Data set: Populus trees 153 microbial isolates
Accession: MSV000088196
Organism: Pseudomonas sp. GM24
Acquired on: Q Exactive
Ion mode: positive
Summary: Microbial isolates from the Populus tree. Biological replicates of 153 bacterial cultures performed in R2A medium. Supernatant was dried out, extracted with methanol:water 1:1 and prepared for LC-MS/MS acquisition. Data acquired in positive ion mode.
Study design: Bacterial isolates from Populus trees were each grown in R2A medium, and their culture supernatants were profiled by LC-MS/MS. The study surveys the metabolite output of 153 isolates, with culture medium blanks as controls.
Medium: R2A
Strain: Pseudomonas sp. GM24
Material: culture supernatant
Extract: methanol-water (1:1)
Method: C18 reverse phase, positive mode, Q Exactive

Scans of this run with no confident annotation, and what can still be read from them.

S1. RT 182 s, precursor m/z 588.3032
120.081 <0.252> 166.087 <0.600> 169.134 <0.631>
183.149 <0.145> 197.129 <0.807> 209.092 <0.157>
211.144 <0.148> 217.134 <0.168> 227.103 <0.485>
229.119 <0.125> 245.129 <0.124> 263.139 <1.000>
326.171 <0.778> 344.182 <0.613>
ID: [M+H]+ of C29H41N5O8; probably CC(C)C(NC(=O)C1CCCN1)C(=O)NC(CCC(=O)O)C(=O)N1CCCC1C(=O)NC(Cc1ccccc1)C(=O)O or a near isomer. (p = 0.77).
Peaks: 120.081: C8H10N+; 166.087: C9H12NO2+; 169.134: C9H17N2O+; 183.149: C10H19N2O+; 197.129: C10H17N2O2+; 209.092: C10H13N2O3+; 211.144: C11H19N2O2+; 217.134: C13H17N2O+; 227.103: C10H15N2O4+; 229.119: C10H17N2O4+; 245.129: C14H17N2O2+; 263.139: C14H19N2O3+; 326.171: C15H24N3O5+; 344.182: C15H26N3O6+
Chance of each structure for C29H41N5O8 [M+H]+: CC(C)C(NC(=O)C1CCCN1)C(=O)NC(CCC(=O)O)C(=O)N1CCCC1C(=O)NC(Cc1ccccc1)C(=O)O 0.77; other 0.23

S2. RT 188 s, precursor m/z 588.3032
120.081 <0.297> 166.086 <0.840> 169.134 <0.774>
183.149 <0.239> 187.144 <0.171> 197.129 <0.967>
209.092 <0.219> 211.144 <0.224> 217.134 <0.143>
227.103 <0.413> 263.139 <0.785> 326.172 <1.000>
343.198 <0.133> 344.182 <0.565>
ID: [M+H]+ of C29H41N5O8; probably CC(C)C(NC(=O)C1CCCN1)C(=O)NC(CCC(=O)O)C(=O)N1CCCC1C(=O)NC(Cc1ccccc1)C(=O)O or a near isomer. (p = 0.76).
Peaks: 120.081: C8H10N+; 166.086: C9H12NO2+; 169.134: C9H17N2O+; 183.149: C10H19N2O+; 187.144: C9H19N2O2+; 197.129: C10H17N2O2+; 209.092: C10H13N2O3+; 211.144: C11H19N2O2+; 217.134: C13H17N2O+; 227.103: C10H15N2O4+; 263.139: C14H19N2O3+; 326.172: C15H24N3O5+; 343.198: C15H27N4O5+; 344.182: C15H26N3O6+
Chance of each structure for C29H41N5O8 [M+H]+: CC(C)C(NC(=O)C1CCCN1)C(=O)NC(CCC(=O)O)C(=O)N1CCCC1C(=O)NC(Cc1ccccc1)C(=O)O 0.76; other 0.24

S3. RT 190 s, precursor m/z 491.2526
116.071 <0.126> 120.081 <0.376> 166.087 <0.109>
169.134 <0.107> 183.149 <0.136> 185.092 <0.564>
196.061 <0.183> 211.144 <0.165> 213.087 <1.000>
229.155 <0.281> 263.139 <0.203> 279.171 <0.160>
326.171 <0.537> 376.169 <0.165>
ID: Low-mass fragments fit 169.134 C9H17N2O+, 120.081 C8H10N+, 116.071 C5H10NO2+. Commonly read as 120.081 (phenylalanine immonium), though other structures fit.

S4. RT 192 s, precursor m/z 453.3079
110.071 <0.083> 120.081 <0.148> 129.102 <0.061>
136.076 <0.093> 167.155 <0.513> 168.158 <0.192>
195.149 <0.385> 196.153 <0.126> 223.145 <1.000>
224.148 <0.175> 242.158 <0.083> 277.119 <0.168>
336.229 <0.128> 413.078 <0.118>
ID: Ion formula probably C23H41N4O5+. (p = 0.86).
Peaks: 110.071: C5H8N3+; 120.081: C8H10N+; 129.102: C6H13N2O+; 136.076: C8H10NO+; 167.155: C10H19N2+; 195.149: C11H19N2O+; 223.145: C12H19N2O2+; 336.229: C18H30N3O3+

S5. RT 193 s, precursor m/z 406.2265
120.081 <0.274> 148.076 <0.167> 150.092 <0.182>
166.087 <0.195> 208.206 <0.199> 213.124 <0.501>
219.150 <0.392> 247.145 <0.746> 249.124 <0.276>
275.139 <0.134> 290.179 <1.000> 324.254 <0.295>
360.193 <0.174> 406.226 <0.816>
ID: Low-mass fragments fit 166.087 C9H12NO2+, 150.092 C9H12NO+, 120.081 C8H10N+. Commonly read as 120.081 (phenylalanine immonium), though other structures fit.

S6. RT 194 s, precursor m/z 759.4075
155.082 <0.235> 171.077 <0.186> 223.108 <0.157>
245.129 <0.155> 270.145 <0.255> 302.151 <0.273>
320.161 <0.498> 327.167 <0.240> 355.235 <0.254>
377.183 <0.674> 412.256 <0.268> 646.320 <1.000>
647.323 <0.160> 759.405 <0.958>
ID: Low-mass fragments fit 171.077 C7H11N2O3+, 155.082 C7H11N2O2+.

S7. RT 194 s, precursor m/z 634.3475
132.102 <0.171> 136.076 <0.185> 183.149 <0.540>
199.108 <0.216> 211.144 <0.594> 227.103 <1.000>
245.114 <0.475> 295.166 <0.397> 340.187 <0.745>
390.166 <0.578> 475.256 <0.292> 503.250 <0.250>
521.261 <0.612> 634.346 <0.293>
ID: [M+H]+ of C31H47N5O9; a weak lead is CCC(C)C(NC(=O)C(Cc1ccc(O)cc1)NC(=O)C(CC(C)C)NC(=O)C1CCCN1C(=O)C(N)CCC(=O)O)C(=O)O or something close to it. (p = 0.51).
Peaks: 132.102: C6H14NO2+; 136.076: C8H10NO+; 183.149: C10H19N2O+; 199.108: C9H15N2O3+; 211.144: C11H19N2O2+; 227.103: C10H15N2O4+; 245.114: C10H17N2O5+; 295.166: C15H23N2O4+; 340.187: C16H26N3O5+; 390.166: C19H24N3O6+; 475.256: C24H35N4O6+; 503.250: C25H35N4O7+; 521.261: C25H37N4O8+; 634.346: C31H48N5O9+ (precursor)

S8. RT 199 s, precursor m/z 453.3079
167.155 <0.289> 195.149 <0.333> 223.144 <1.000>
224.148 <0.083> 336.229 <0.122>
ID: C23H41N4O5+; most likely C23H40N4O5 as [M+H]+. No structure assigned. (p = 0.73).
Peaks: 167.155: C10H19N2+; 195.149: C11H19N2O+; 223.144: C12H19N2O2+; 336.229: C18H30N3O3+

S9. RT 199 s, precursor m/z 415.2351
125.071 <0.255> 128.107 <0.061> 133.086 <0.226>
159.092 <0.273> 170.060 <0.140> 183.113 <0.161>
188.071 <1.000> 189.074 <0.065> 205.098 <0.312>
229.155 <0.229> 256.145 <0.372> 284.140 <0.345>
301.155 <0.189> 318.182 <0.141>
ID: [M+H]+ of C22H30N4O4; a weak lead is CCC(C)C(NC(=O)C(Cc1c[nH]c2ccccc12)NC(=O)C1CCCN1)C(=O)O or something close to it. (p = 0.51).
Peaks: 125.071: C6H9N2O+; 128.107: C7H14NO+; 159.092: C10H11N2+; 170.060: C11H8NO+; 183.113: C9H15N2O2+; 188.071: C11H10NO2+; 205.098: C11H13N2O2+; 229.155: C11H21N2O3+; 256.145: C15H18N3O+; 284.140: C16H18N3O2+; 301.155: C17H21N2O3+; 318.182: C17H24N3O3+ (C5H7NO lost)

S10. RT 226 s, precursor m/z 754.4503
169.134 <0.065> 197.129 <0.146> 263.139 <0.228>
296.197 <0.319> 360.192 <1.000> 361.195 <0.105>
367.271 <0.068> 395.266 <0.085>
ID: C39H60N7O8+; most likely C39H59N7O8 as [M+H]+. No structure assigned. (p = 0.88).
Peaks: 169.134: C9H17N2O+; 197.129: C10H17N2O2+; 263.139: C14H19N2O3+; 296.197: C15H26N3O3+
Chance of each structure for C39H59N7O8 [M+H]+: CC(C)C(N)C(=O)N1CCCC1C(=O)NC(C(=O)NC(C(=O)N1CCCC1C(=O)N1CCCC1C(=O)NC(Cc1ccccc1)C(=O)O)C(C)C)C(C)C (in silico) 0.12; other 0.88

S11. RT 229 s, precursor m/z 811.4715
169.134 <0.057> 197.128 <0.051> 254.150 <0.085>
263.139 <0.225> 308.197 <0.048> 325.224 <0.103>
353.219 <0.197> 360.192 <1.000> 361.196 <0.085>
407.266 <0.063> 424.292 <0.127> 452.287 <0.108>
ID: Ion formula probably C41H63N8O9+. (p = 0.76).
Peaks: 169.134: C9H17N2O+; 197.128: C10H17N2O2+; 254.150: C12H20N3O3+; 263.139: C14H19N2O3+; 308.197: C16H26N3O3+; 325.224: C16H29N4O3+

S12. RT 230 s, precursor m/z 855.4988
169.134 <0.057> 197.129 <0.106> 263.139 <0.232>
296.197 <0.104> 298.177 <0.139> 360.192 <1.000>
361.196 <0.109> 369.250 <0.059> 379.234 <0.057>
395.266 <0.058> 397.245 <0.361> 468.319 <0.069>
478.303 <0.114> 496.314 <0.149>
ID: [M+H]+ of C43H66N8O10; a weak lead is CC(C)C(NC(=O)C(NC(=O)C1CCCN1C(=O)C(N)C(C)O)C(C)C)C(=O)NC(C(=O)N1CCCC1C(=O)N1CCCC1C(=O)NC(Cc1ccccc1)C(=O)O)C(C)C or something close to it. (p = 0.63).
Peaks: 169.134: C9H17N2O+; 197.129: C10H17N2O2+; 263.139: C14H19N2O3+; 296.197: C15H26N3O3+; 298.177: C14H24N3O4+
Chance of each structure for C43H66N8O10 [M+H]+: CC(C)C(NC(=O)C(NC(=O)C1CCCN1C(=O)C(N)C(C)O)C(C)C)C(=O)NC(C(=O)N1CCCC1C(=O)N1CCCC1C(=O)NC(Cc1ccccc1)C(=O)O)C(C)C 0.63; other 0.37

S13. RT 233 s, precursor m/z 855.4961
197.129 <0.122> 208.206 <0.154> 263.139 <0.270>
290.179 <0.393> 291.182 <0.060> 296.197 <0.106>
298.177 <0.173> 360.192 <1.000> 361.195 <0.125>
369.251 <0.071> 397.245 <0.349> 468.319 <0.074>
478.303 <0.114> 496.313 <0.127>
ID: [M+H]+ of C43H66N8O10; a weak lead is CC(C)C(NC(=O)C(NC(=O)C1CCCN1C(=O)C(N)C(C)O)C(C)C)C(=O)NC(C(=O)N1CCCC1C(=O)N1CCCC1C(=O)NC(Cc1ccccc1)C(=O)O)C(C)C or something close to it. (p = 0.60).
Peaks: 197.129: C10H17N2O2+; 208.206: C14H26N+; 263.139: C14H19N2O3+; 290.179: C20H22N2+•; 296.197: C15H26N3O3+; 298.177: C14H24N3O4+; 360.192: C19H26N3O4+
Chance of each structure for C43H66N8O10 [M+H]+: CC(C)C(NC(=O)C(NC(=O)C1CCCN1C(=O)C(N)C(C)O)C(C)C)C(=O)NC(C(=O)N1CCCC1C(=O)N1CCCC1C(=O)NC(Cc1ccccc1)C(=O)O)C(C)C 0.60; other 0.40

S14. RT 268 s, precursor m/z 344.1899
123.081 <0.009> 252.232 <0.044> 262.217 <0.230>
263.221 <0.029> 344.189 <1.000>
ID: Candidate ion formulas, none certain: C17H30NO4S+ (87% of fragment height).

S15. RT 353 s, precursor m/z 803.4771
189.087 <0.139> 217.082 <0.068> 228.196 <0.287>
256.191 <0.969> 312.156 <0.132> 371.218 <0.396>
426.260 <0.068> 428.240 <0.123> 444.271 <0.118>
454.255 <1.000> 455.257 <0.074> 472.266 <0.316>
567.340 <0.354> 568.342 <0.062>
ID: Ion formula probably C37H67N6O13+. (p = 0.67).
Peaks: 189.087: C7H13N2O4+; 217.082: C8H13N2O5+; 228.196: C13H26NO2+; 256.191: C14H26NO3+; 312.156: C14H22N3O5+; 426.260: C21H36N3O6+; 428.240: C20H34N3O7+; 444.271: C21H38N3O7+; 454.255: C22H36N3O7+; 472.266: C22H38N3O8+
